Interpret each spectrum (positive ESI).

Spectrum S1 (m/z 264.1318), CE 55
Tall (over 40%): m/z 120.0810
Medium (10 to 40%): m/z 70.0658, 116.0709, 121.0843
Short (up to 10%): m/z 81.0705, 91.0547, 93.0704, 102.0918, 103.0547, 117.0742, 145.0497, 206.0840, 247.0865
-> Small ions: 120.0810 C8H10N+, 116.0709 C5H10NO2+, 70.0658 C4H8N+. Possible markers: 120.0810 (phenylalanine immonium), 70.0658 (proline immonium). Ranked ion formulas (unconfirmed): C11H19N3NaO3+ (score 0.16, explains 70%). It comes off at 1.1 min.

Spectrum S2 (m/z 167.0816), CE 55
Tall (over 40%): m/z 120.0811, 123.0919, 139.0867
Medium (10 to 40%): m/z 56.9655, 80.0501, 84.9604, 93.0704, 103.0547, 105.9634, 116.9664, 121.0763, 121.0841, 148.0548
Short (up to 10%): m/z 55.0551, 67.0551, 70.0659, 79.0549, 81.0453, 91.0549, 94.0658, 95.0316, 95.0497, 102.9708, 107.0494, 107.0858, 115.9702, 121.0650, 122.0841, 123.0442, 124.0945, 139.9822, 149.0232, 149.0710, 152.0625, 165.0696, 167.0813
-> Ion C8H11N2O2+, likely [M+H]+ of C8H10N2O2; structure open. The spectrum may be mixed. It comes off at 3.0 min.

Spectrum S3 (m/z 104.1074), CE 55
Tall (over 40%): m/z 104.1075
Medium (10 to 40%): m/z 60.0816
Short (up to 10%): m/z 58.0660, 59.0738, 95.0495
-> [M]+ of C5H14NO, probably Choline, C[N+](C)(C)CCO. Likely class: Organonitrogen compounds. (p = 0.80). It comes off at 1.0 min.
Candidates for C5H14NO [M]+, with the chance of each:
- Choline, C[N+](C)(C)CCO, p=0.80
- none of these, p=0.20
Peak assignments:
- 104.1075: C5H14NO+ (precursor)
- 60.0816: C3H10N+ protonated trimethylamine
- 58.0660: C3H8N+ dimethyliminium

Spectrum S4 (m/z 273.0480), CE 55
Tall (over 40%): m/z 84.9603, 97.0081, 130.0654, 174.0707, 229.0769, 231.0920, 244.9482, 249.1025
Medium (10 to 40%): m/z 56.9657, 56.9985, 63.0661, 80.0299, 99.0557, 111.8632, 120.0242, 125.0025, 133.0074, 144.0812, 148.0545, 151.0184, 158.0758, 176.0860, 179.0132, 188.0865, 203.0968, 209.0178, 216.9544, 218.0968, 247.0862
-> Small ions: 99.0557 C4H7N2O+. It comes off at 3.0 min.

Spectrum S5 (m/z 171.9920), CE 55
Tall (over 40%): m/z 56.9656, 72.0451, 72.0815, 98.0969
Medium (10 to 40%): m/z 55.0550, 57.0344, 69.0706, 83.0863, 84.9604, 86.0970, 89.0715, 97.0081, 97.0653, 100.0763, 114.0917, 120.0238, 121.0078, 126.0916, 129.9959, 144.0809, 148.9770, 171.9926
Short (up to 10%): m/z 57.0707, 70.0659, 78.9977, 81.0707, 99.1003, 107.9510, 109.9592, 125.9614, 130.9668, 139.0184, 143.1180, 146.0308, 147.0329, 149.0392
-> Unknown. The spectrum may be mixed. It comes off at 1.5 min.

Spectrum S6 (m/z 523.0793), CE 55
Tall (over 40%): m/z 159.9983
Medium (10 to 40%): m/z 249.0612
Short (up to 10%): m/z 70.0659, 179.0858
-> Small ions: 70.0659 C4H8N+. It comes off at 1.1 min.

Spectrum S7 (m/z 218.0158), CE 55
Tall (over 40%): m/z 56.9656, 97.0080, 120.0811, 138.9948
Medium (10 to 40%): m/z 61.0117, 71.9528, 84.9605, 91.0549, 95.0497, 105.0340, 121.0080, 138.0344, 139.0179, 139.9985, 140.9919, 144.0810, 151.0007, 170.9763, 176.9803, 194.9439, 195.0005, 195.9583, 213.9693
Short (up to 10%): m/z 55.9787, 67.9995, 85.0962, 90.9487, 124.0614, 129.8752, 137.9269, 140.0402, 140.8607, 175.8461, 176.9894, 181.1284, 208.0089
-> Not annotated. It comes off at 2.5 min.

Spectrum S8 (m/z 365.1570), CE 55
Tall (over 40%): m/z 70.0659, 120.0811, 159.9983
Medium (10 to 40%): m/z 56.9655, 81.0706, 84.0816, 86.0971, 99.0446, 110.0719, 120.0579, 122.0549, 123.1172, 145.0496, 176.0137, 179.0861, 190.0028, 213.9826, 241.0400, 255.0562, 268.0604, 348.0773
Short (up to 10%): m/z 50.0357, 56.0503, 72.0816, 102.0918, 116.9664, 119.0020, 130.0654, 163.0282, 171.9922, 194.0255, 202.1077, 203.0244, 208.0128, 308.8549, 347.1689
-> Small ions: 130.0654 C9H8N+, 123.1172 C9H15+, 120.0811 C8H10N+, 110.0719 C5H8N3+, 102.0918 C5H12NO+, 99.0446 C5H7O2+, 86.0971 C5H12N+, 84.0816 C5H10N+, 81.0706 C6H9+, 72.0816 C4H10N+. Possible markers: 120.0811 (phenylalanine immonium), 110.0719 (histidine immonium). It comes off at 1.3 min.

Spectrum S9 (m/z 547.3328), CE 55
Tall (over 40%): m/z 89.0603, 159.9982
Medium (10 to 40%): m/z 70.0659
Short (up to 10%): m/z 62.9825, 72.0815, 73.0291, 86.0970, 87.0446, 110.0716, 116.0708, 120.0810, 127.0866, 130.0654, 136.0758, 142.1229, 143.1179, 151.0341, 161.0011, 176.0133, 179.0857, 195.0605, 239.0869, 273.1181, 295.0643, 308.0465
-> Small ions: 136.0758 C8H10NO+, 89.0603 C4H9O2+, 87.0446 C4H7O2+, 72.0815 C4H10N+, 70.0659 C4H8N+. Possible markers: 89.0603 (polyethylene glycol unit), 70.0659 (proline immonium). It comes off at 1.2 min.

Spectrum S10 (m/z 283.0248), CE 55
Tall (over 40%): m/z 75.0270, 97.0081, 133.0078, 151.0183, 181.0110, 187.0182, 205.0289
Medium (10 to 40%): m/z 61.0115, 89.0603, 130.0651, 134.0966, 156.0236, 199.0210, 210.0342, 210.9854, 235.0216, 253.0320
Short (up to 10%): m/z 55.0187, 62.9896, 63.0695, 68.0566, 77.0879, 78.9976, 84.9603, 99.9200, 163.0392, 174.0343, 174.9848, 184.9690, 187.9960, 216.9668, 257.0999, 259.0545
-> Small ions: 89.0603 C4H9O2+. Possible markers: 89.0603 (polyethylene glycol unit). The spectrum may be mixed. It comes off at 2.5 min.

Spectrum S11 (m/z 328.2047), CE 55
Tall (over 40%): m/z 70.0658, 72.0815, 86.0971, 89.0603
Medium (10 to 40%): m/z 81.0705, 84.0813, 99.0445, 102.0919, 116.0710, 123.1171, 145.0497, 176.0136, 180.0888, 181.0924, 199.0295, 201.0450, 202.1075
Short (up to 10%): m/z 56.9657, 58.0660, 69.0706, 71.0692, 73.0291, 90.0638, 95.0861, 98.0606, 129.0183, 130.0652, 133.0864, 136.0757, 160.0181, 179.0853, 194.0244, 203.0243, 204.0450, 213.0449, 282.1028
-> Small ions: 136.0757 C8H10NO+, 130.0652 C9H8N+, 123.1171 C9H15+, 116.0710 C5H10NO2+, 102.0919 C5H12NO+, 99.0445 C5H7O2+, 98.0606 C5H8NO+, 95.0861 C7H11+, 89.0603 C4H9O2+, 86.0971 C5H12N+, 84.0813 C5H10N+, 81.0705 C6H9+, 73.0291 C3H5O2+, 72.0815 C4H10N+, 70.0658 C4H8N+, 69.0706 C5H9+. Possible markers: 89.0603 (polyethylene glycol unit), 86.0971 (leucine or isoleucine immonium), 84.0813 (lysine or pipecolate immonium). Ranked ion formulas (unconfirmed): C16H30N3O2S+ (score 0.09, explains 77%). The spectrum may be mixed. It comes off at 1.3 min.

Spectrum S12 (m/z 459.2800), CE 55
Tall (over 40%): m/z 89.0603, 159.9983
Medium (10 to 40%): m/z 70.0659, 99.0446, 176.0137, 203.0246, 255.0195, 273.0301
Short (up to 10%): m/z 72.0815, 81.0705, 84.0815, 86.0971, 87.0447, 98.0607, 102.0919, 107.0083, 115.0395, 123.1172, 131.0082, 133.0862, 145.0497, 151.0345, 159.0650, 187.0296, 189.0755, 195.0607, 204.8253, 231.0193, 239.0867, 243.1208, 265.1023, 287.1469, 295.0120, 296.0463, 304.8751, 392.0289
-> Small ions: 123.1172 C9H15+, 115.0395 C5H7O3+, 102.0919 C5H12NO+, 99.0446 C5H7O2+, 89.0603 C4H9O2+, 87.0447 C4H7O2+, 86.0971 C5H12N+, 84.0815 C5H10N+, 81.0705 C6H9+. Possible markers: 89.0603 (polyethylene glycol unit). It comes off at 1.1 min.

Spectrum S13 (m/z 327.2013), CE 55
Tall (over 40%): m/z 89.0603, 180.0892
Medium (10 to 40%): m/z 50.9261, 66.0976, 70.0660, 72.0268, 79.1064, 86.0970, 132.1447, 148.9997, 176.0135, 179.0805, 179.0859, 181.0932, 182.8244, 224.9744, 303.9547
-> Small ions: 89.0603 C4H9O2+, 86.0970 C5H12N+. Possible markers: 89.0603 (polyethylene glycol unit), 86.0970 (leucine or isoleucine immonium). It comes off at 1.7 min.

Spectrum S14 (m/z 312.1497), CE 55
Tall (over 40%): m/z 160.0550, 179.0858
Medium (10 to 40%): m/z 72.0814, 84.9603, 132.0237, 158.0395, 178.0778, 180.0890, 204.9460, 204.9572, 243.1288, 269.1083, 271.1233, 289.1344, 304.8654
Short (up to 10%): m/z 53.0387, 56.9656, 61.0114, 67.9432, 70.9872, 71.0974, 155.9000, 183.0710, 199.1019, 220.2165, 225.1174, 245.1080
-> Small ions: 72.0814 C4H10N+, 53.0387 C4H5+. It comes off at 2.6 min.

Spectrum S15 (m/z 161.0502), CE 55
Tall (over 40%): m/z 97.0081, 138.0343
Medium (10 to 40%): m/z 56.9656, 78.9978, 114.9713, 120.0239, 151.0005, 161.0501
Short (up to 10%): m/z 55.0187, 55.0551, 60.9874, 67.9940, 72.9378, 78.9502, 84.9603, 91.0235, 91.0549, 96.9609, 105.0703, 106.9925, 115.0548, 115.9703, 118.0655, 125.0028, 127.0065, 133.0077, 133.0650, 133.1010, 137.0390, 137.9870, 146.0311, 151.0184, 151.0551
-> Not annotated. It comes off at 2.6 min.

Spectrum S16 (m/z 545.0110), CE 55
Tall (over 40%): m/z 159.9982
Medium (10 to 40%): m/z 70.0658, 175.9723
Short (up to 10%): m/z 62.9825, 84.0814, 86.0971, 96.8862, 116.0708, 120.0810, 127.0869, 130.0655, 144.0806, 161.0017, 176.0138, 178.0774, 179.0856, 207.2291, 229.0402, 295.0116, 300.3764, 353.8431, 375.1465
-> Small ions: 120.0810 C8H10N+, 70.0658 C4H8N+. Possible markers: 70.0658 (proline immonium). It comes off at 1.2 min.

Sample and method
Source: Bacteroides thetaiotaomicron
MS platform: Thermo Q-Exactive HF
Study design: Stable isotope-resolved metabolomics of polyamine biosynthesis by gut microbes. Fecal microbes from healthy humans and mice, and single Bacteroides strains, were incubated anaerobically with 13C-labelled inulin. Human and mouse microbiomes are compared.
Treatment: 13C-labelled inulin tracer
Method: Fmoc-derivatization-LC-HRMS
Time: 24 h
Strain: ATCC 29148
Material: microbial cells
Data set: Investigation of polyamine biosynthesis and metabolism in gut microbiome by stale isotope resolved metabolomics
